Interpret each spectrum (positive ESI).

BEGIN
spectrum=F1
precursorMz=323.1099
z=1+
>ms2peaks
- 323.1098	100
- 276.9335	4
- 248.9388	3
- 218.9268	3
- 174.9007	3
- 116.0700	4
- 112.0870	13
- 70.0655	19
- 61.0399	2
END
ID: Low-mass fragments fit 116.0700 C5H10NO2+, 70.0655 C4H8N+. Observed at 42 s.

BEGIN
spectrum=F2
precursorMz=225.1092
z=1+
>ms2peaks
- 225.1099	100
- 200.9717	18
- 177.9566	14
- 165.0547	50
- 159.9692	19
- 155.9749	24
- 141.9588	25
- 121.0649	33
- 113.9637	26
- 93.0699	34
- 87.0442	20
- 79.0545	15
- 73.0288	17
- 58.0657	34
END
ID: Fragments: 121.0649 C8H9O+, 93.0699 C7H9+, 87.0442 C4H7O2+, 79.0545 C6H7+, 73.0288 C3H5O2+. C10H18NaO4+; most likely C10H18O4 as [M+Na]+. No structure assigned. Observed at 43 s.

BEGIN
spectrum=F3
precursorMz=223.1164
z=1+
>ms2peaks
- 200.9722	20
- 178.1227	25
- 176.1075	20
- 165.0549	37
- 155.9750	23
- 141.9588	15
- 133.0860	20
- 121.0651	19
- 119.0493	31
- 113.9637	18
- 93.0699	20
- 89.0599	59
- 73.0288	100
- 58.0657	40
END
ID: Fragment formulas: 89.0599 C4H9O2+, 73.0288 C3H5O2+. [M+H]+ of C9H18O6; best candidate, uncertain: 2-[2-[2-(2-hydroxyethoxy)ethoxy]ethoxy]ethyl formate, O=COCCOCCOCCOCCO. Likely class: Carboxylic acids and derivatives. (p = 0.52). Observed at 43 s.
Ranked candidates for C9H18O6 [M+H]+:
2-[2-[2-(2-hydroxyethoxy)ethoxy]ethoxy]ethyl formate, O=COCCOCCOCCOCCO, p=52%
none of these, p=48%

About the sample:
Organism: Homo sapiens
Instrument: Q Exactive
This injection: time: day 6; extract: ethanol-water (9:1); material: feces; method: C18 reverse phase, positive ESI, Q Exactive
MassIVE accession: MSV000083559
